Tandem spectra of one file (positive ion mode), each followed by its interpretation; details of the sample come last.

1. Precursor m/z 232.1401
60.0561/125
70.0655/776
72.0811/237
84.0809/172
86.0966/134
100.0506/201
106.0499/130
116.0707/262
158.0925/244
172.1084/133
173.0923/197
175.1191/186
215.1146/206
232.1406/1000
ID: [M+H]+ of C8H17N5O3; a weak lead is Gly-Arg, N=C(N)NCCCC(NC(=O)CN)C(=O)O or something close to it. Class: Carboxylic acids and derivatives. (p = 0.63). Eluted at 16 s.
Fragment ions: 232.1406 C8H18N5O3+ (precursor) | 215.1146 C8H15N4O3+ (loss of NH3) | 175.1191 C6H15N4O2+ (loss of C2H3NO) | 173.0923 C7H13N2O3+ (loss of CH5N3) | 172.1084 C7H14N3O2+ (loss of CH4N2O) | 158.0925 C6H12N3O2+ (loss of C2H6N2O) | 116.0707 C5H10NO2+ (loss of C3H8N4O) | 106.0499 C3H8NO3+ (loss of C5H10N4) | 100.0506 C3H6N3O+ (loss of C5H12N2O2) | 86.0966 C5H12N+ (loss of C3H6N4O3) | 84.0809 C5H10N+ (loss of C3H8N4O3) | 72.0811 C4H10N+ (loss of C4H8N4O3) | 70.0655 C4H8N+ (loss of C4H10N4O3)
Chance of each structure for C8H17N5O3 [M+H]+: Gly-Arg, N=C(N)NCCCC(NC(=O)CN)C(=O)O (0.63) | Arginylglycine, N=C(N)NCCCC(N)C(=O)NCC(=O)O (0.03) | something else (0.34)

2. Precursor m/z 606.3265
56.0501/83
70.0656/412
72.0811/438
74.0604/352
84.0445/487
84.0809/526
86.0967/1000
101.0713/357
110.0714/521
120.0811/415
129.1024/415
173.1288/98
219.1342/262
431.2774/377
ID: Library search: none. Formula: undetermined. Fragments with one fitting formula: 173.1288 C8H17N2O2+, 129.1024 C6H13N2O+, 120.0811 C8H10N+, 110.0714 C5H8N3+, 101.0713 C4H9N2O+, 86.0967 C5H12N+, 84.0809 C5H10N+, 84.0445 C4H6NO+, 74.0604 C3H8NO+, 72.0811 C4H10N+, 70.0656 C4H8N+, 56.0501 C3H6N+. Often a marker: 120.0811 (phenylalanine immonium), 110.0714 (histidine immonium), 86.0967 (leucine or isoleucine immonium); isomers are possible. Eluted at 246 s.

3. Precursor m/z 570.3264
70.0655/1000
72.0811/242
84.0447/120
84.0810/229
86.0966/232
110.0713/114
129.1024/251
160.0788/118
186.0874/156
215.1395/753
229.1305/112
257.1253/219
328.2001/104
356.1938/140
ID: Best ion formula, uncertain: C25H44N7O8+. (p = 0.66). Eluted at 131 s.
Fragment ions: 356.1938 C15H26N5O5+ | 257.1253 C10H17N4O4+ | 229.1305 C9H17N4O3+ | 215.1395 C10H19N2O3+ | 186.0874 C7H12N3O3+ | 129.1024 C6H13N2O+ | 110.0713 C5H8N3+ | 86.0966 C5H12N+ | 84.0810 C5H10N+ | 84.0447 C4H6NO+ | 72.0811 C4H10N+ | 70.0655 C4H8N+

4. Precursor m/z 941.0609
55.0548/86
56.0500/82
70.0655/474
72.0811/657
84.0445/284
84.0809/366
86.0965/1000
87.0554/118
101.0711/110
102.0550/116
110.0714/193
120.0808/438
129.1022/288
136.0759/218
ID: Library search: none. Formula: undetermined. Fragments with one fitting formula: 136.0759 C8H10NO+, 129.1022 C6H13N2O+, 120.0808 C8H10N+, 110.0714 C5H8N3+, 102.0550 C4H8NO2+, 101.0711 C4H9N2O+, 87.0554 C3H7N2O+, 86.0965 C5H12N+, 84.0809 C5H10N+, 84.0445 C4H6NO+, 72.0811 C4H10N+, 70.0655 C4H8N+, 56.0500 C3H6N+, 55.0548 C4H7+. Often a marker: 136.0759 (tyrosine immonium), 120.0808 (phenylalanine immonium), 110.0714 (histidine immonium); isomers are possible. Eluted at 286 s.

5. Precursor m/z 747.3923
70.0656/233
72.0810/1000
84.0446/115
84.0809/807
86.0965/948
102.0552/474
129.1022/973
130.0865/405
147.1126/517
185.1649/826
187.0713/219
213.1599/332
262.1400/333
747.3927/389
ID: [M+H]+ of C31H54N8O13; a weak lead is CC(C)CC(NC(=O)C(N)C(C)C)C(=O)NC(CO)C(=O)NCC(=O)NC(CCC(=O)O)C(=O)NC(CC(=O)O)C(=O)NC(CCCCN)C(=O)O or something close to it. (p = 0.52). Eluted at 28 s.
Fragment ions: 747.3927 C31H55N8O13+ (precursor) | 262.1400 C10H20N3O5+ | 213.1599 C11H21N2O2+ | 187.0713 C7H11N2O4+ | 185.1649 C10H21N2O+ | 147.1126 C6H15N2O2+ | 130.0865 C6H12NO2+ | 129.1022 C6H13N2O+ | 102.0552 C4H8NO2+ | 86.0965 C5H12N+ | 84.0809 C5H10N+ | 84.0446 C4H6NO+ | 72.0810 C4H10N+ | 70.0656 C4H8N+
Chance of each structure for C31H54N8O13 [M+H]+: CC(C)CC(NC(=O)C(N)C(C)C)C(=O)NC(CO)C(=O)NCC(=O)NC(CCC(=O)O)C(=O)NC(CC(=O)O)C(=O)NC(CCCCN)C(=O)O (0.33) | something else (0.67)

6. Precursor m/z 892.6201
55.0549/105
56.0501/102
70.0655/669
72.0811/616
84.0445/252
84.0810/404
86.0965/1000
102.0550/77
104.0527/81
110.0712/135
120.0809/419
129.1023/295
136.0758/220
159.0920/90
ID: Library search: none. Formula: undetermined. Fragments with one fitting formula: 159.0920 C10H11N2+, 136.0758 C8H10NO+, 129.1023 C6H13N2O+, 120.0809 C8H10N+, 110.0712 C5H8N3+, 102.0550 C4H8NO2+, 86.0965 C5H12N+, 84.0810 C5H10N+, 84.0445 C4H6NO+, 72.0811 C4H10N+, 70.0655 C4H8N+, 56.0501 C3H6N+, 55.0549 C4H7+. Often a marker: 136.0758 (tyrosine immonium), 120.0809 (phenylalanine immonium), 86.0965 (leucine or isoleucine immonium); isomers are possible. Eluted at 282 s.

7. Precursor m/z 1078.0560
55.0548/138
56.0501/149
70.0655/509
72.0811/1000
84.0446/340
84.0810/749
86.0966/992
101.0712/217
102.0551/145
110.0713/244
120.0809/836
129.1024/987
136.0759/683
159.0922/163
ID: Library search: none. Formula: undetermined. Fragments with one fitting formula: 159.0922 C10H11N2+, 136.0759 C8H10NO+, 129.1024 C6H13N2O+, 120.0809 C8H10N+, 110.0713 C5H8N3+, 102.0551 C4H8NO2+, 101.0712 C4H9N2O+, 86.0966 C5H12N+, 84.0810 C5H10N+, 84.0446 C4H6NO+, 72.0811 C4H10N+, 70.0655 C4H8N+, 56.0501 C3H6N+, 55.0548 C4H7+. Often a marker: 159.0922 (tryptophan immonium), 136.0759 (tyrosine immonium), 120.0809 (phenylalanine immonium); isomers are possible. Eluted at 265 s.

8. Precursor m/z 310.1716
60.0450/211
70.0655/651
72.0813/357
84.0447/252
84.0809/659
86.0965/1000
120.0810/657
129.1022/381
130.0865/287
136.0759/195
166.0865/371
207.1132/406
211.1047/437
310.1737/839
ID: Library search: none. Formula: undetermined. Fragments with one fitting formula: 86.0965 C5H12N+, 84.0809 C5H10N+, 84.0447 C4H6NO+, 72.0813 C4H10N+, 70.0655 C4H8N+, 60.0450 C2H6NO+. Often a marker: 86.0965 (leucine or isoleucine immonium), 84.0809 (lysine or pipecolate immonium), 84.0447 (glutamate or glutamine fragment); isomers are possible. Eluted at 50 s.

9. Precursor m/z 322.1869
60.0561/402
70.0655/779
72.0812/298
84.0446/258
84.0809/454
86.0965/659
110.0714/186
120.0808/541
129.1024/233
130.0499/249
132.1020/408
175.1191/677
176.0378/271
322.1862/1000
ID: [M+H]+ of C15H23N5O3; a weak lead is N=C(N)NCCCC(NC(=O)C(N)Cc1ccccc1)C(=O)O or something close to it. (p = 0.50). Eluted at 23 s.
Fragment ions: 322.1862 C15H24N5O3+ (precursor) | 175.1191 C6H15N4O2+ (loss of C9H9NO) | 132.1020 C6H14NO2+ (loss of C9H10N4O) | 130.0499 C5H8NO3+ (loss of C10H16N4) | 129.1024 C6H13N2O+ (loss of C9H11N3O2) | 120.0808 C8H10N+ | 110.0714 C5H8N3+ | 86.0965 C5H12N+ | 84.0809 C5H10N+ | 84.0446 C4H6NO+ | 72.0812 C4H10N+ | 70.0655 C4H8N+
Chance of each structure for C15H23N5O3 [M+H]+: N=C(N)NCCCC(NC(=O)C(N)Cc1ccccc1)C(=O)O (0.11) | something else (0.89)

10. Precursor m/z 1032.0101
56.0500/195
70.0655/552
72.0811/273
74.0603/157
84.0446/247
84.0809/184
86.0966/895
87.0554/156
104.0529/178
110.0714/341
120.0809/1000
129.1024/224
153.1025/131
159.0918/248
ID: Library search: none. Formula: undetermined. Fragments with one fitting formula: 159.0918 C10H11N2+, 153.1025 C8H13N2O+, 129.1024 C6H13N2O+, 120.0809 C8H10N+, 110.0714 C5H8N3+, 87.0554 C3H7N2O+, 86.0966 C5H12N+, 84.0809 C5H10N+, 84.0446 C4H6NO+, 74.0603 C3H8NO+, 72.0811 C4H10N+, 70.0655 C4H8N+, 56.0500 C3H6N+. Often a marker: 159.0918 (tryptophan immonium), 120.0809 (phenylalanine immonium), 110.0714 (histidine immonium); isomers are possible. Eluted at 267 s.

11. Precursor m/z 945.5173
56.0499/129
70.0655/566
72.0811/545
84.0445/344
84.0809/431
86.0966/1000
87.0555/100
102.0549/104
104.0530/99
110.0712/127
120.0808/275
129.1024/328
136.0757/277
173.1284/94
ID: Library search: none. Formula: undetermined. Fragments with one fitting formula: 173.1284 C8H17N2O2+, 136.0757 C8H10NO+, 129.1024 C6H13N2O+, 120.0808 C8H10N+, 110.0712 C5H8N3+, 102.0549 C4H8NO2+, 87.0555 C3H7N2O+, 86.0966 C5H12N+, 84.0809 C5H10N+, 84.0445 C4H6NO+, 72.0811 C4H10N+, 70.0655 C4H8N+, 56.0499 C3H6N+. Often a marker: 136.0757 (tyrosine immonium), 120.0808 (phenylalanine immonium), 86.0966 (leucine or isoleucine immonium); isomers are possible. Eluted at 282 s.

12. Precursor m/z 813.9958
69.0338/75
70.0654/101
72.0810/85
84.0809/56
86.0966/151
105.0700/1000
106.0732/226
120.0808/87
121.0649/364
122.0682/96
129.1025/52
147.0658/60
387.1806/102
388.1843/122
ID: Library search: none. Formula: undetermined. Fragments with one fitting formula: 129.1025 C6H13N2O+, 121.0649 C8H9O+, 120.0808 C8H10N+, 105.0700 C8H9+, 86.0966 C5H12N+, 84.0809 C5H10N+, 72.0810 C4H10N+, 70.0654 C4H8N+, 69.0338 C4H5O+. Often a marker: 86.0966 (leucine or isoleucine immonium); isomers are possible. Eluted at 302 s.

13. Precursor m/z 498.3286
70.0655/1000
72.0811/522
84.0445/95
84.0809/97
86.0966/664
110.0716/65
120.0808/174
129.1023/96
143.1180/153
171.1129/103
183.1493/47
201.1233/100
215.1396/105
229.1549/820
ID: [M+H]+ of C24H43N5O6; a weak lead is CCC(C)C(N)C(=O)NC(C(=O)N1CCCC1C(=O)NC(C(=O)NC(C)C(=O)O)C(C)C)C(C)C or something close to it. Class: Polypeptides. (p = 0.51). Eluted at 197 s.
Fragment ions: 229.1549 C11H21N2O3+ | 215.1396 C10H19N2O3+ | 201.1233 C9H17N2O3+ | 183.1493 C10H19N2O+ | 171.1129 C8H15N2O2+ | 143.1180 C7H15N2O+ | 129.1023 C6H13N2O+ | 120.0808 C8H10N+ | 110.0716 C5H8N3+ | 86.0966 C5H12N+ | 84.0809 C5H10N+ | 84.0445 C4H6NO+ | 72.0811 C4H10N+ | 70.0655 C4H8N+

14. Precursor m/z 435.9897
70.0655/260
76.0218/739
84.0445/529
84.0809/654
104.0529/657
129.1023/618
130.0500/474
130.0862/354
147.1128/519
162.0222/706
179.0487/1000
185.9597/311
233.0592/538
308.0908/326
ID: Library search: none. Formula: undetermined. Fragments with one fitting formula: 147.1128 C6H15N2O2+, 130.0862 C6H12NO2+, 130.0500 C5H8NO3+, 129.1023 C6H13N2O+, 84.0809 C5H10N+, 84.0445 C4H6NO+, 70.0655 C4H8N+. Often a marker: 84.0809 (lysine or pipecolate immonium), 84.0445 (glutamate or glutamine fragment), 70.0655 (proline immonium); isomers are possible. Eluted at 19 s.

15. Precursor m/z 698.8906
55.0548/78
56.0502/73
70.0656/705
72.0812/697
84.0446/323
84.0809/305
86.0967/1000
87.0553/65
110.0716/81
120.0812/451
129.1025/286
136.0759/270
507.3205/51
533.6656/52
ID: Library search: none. Formula: undetermined. Fragments with one fitting formula: 136.0759 C8H10NO+, 129.1025 C6H13N2O+, 120.0812 C8H10N+, 87.0553 C3H7N2O+, 86.0967 C5H12N+, 84.0809 C5H10N+, 84.0446 C4H6NO+, 72.0812 C4H10N+, 70.0656 C4H8N+, 56.0502 C3H6N+, 55.0548 C4H7+. Often a marker: 136.0759 (tyrosine immonium), 120.0812 (phenylalanine immonium), 86.0967 (leucine or isoleucine immonium); isomers are possible. Eluted at 277 s.
